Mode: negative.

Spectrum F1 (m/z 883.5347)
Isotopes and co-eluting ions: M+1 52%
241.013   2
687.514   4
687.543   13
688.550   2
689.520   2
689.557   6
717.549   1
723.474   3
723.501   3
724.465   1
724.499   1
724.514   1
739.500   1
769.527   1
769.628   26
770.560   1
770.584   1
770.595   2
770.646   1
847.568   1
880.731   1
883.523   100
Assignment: Ion formula probably C47H80O13P-. Eluted at 2.8 min.

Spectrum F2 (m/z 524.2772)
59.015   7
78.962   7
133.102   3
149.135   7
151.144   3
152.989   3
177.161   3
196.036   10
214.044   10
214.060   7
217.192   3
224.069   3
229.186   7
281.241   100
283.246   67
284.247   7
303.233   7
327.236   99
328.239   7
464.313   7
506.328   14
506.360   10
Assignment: Ion formula probably C27H43NO7P-. This scan alone may not settle the call. Eluted at 2.9 min.

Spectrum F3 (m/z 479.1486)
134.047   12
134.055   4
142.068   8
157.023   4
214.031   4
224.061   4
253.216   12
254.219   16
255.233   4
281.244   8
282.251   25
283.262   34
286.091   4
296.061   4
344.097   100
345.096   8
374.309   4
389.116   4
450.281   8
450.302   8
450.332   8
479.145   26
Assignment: Ion formula probably C30H23O6-. May be an in-source fragment. Some main peaks are unassigned, so the spectrum may be mixed. Eluted at 2.9 min.

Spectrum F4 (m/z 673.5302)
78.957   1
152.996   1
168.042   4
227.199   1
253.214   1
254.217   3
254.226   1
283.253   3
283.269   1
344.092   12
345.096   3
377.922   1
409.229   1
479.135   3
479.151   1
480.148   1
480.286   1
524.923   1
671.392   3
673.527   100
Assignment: Ion formula probably C37H74N2O6P-. Eluted at 2.8 min.

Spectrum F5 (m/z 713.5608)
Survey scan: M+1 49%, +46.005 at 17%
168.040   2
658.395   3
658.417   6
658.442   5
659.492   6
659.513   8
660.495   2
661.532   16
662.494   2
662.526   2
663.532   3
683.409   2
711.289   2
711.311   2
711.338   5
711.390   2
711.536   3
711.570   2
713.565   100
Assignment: Ion formula probably C40H78N2O6P-. This ion alone may not settle the call. Eluted at 2.9 min.

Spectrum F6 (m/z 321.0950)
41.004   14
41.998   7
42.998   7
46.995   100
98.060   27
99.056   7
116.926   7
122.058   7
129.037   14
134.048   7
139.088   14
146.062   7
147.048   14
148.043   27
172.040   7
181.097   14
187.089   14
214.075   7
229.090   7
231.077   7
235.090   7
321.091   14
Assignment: The ion is C12H21N2O4S2-. Eluted at 2.8 min.

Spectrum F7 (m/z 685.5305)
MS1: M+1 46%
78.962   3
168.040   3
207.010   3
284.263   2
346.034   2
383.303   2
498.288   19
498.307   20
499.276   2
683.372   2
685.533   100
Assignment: Ion formula probably C38H74N2O6P-. Eluted at 2.8 min.

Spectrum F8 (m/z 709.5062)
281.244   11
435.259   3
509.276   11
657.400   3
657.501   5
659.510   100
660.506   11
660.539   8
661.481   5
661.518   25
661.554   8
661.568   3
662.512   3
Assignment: Ion formula probably C37H75ClN2O6P-. This ion alone may not settle the call. Eluted at 2.9 min.
Peaks: 660.539 C37H75NO6P- (loss of ClN) | 661.481 C36H71ClN2O4P- (loss of CH4O2)

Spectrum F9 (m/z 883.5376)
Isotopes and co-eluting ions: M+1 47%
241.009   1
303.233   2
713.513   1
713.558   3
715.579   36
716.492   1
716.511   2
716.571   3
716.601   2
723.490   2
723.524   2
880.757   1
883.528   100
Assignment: A weak lead: PI 38:5, C47H81O13P, [M-H]-. Eluted at 2.9 min.
Peaks: 303.233 C20H31O2- | 713.558 C41H77O9- (loss of C6H3O4P) | 883.528 C47H80O13P- (precursor)

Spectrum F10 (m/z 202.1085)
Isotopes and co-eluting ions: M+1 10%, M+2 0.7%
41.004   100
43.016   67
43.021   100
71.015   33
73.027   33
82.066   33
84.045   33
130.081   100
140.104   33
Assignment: The ion is C9H16NO4-. Some main peaks are unassigned, so the spectrum may be mixed. Eluted at 2.8 min.

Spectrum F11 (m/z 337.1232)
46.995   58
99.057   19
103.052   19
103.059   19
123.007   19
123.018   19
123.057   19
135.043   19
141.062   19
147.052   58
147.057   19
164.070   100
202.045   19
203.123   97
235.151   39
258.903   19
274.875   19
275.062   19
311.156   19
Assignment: Ion formula probably C16H21N2O4S-. Eluted at 2.9 min.

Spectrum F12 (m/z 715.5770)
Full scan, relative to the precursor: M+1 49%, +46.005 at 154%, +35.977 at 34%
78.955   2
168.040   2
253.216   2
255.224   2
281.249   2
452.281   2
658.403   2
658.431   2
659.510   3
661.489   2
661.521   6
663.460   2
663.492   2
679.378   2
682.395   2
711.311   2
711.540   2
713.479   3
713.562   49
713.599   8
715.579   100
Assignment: Ion formula probably C40H80N2O6P-. Eluted at 2.9 min.

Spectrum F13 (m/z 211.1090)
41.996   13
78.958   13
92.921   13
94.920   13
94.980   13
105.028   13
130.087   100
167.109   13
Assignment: Ion formula probably C10H15N2O3-. Eluted at 2.8 min.
Peaks: 130.087 C6H12NO2- (loss of C4H3NO)

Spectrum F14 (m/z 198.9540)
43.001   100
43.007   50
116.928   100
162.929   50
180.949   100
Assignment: Likely inorganic or metal-containing ion. This scan alone may not settle the call. Eluted at 2.9 min.

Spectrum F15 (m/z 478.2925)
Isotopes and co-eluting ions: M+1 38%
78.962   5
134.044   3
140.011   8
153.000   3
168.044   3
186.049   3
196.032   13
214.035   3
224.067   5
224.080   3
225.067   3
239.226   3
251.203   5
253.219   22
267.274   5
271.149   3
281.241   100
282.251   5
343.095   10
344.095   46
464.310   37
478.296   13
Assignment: Likely formula C23H46NO7P ([M-H]-, ion C23H45NO7P-). This scan alone may not settle the call. Eluted at 2.9 min.
Peaks: 140.011 C2H7NO4P- | 251.203 C16H27O2- | 253.219 C16H29O2- | 478.296 C23H45NO7P- (precursor)

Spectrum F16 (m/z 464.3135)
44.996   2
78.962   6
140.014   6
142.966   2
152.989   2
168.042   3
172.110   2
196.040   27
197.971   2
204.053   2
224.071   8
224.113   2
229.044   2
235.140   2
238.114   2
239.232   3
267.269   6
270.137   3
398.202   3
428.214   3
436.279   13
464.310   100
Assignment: Ion formula probably C23H47NO6P-. This scan alone may not settle the call. Eluted at 2.9 min.

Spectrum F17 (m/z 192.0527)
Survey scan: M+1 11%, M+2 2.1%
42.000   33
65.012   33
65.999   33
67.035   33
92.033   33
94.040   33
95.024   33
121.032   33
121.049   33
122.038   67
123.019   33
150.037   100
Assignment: Likely formula C7H7N5O2 ([M-H]-, ion C7H6N5O2-). Some main peaks are unassigned, so the spectrum may be mixed. Eluted at 2.8 min.

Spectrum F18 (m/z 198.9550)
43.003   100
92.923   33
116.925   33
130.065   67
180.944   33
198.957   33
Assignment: Likely inorganic or metal-containing ion. This scan alone may not settle the call. Eluted at 2.8 min.

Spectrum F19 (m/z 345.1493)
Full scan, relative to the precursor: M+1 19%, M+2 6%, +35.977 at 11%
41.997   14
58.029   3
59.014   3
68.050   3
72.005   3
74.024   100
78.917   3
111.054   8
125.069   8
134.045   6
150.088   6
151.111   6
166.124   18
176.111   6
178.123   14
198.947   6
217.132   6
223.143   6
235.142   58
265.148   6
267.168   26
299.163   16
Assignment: Tentative formulas, best first: C15H25N2O5S-, score 0.21. Small ions: 74.024 C2H4NO2-. Eluted at 2.9 min.

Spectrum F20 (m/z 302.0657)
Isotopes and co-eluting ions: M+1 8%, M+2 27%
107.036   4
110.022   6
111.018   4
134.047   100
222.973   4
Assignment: [M+Cl]- of C10H13N5O4; probably Adenosine, Nc1ncnc2c1ncn2C1OC(CO)C(O)C1O or a near isomer. Eluted at 2.8 min.
Ranked candidates for C10H13N5O4 [M+Cl]-: Adenosine, Nc1ncnc2c1ncn2C1OC(CO)C(O)C1O: 0.30 | other: 0.70

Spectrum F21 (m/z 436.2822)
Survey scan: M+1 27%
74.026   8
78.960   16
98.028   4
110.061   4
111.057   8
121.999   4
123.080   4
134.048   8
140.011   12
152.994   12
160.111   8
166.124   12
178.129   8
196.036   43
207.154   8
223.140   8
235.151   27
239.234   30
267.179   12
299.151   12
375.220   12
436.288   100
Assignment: Small ions: 111.057 C5H7N2O-, 74.026 C2H4NO2-. Eluted at 2.9 min.

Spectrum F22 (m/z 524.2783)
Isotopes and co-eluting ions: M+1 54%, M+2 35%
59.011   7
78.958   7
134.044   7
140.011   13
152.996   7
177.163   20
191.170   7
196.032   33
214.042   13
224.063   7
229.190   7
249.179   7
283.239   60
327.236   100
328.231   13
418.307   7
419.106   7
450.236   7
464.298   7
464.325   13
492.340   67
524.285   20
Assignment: The ion is C27H43NO7P-. Eluted at 2.9 min.

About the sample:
Organism or sample type: Homo sapiens
MS platform: ABI Sciex 6600 TripleTOF
Preparation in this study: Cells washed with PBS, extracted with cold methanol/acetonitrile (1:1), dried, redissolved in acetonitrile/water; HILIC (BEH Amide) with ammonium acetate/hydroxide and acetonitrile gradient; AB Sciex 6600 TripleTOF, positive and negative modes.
Material: Cultured cells
Genotype: wild type
Strain: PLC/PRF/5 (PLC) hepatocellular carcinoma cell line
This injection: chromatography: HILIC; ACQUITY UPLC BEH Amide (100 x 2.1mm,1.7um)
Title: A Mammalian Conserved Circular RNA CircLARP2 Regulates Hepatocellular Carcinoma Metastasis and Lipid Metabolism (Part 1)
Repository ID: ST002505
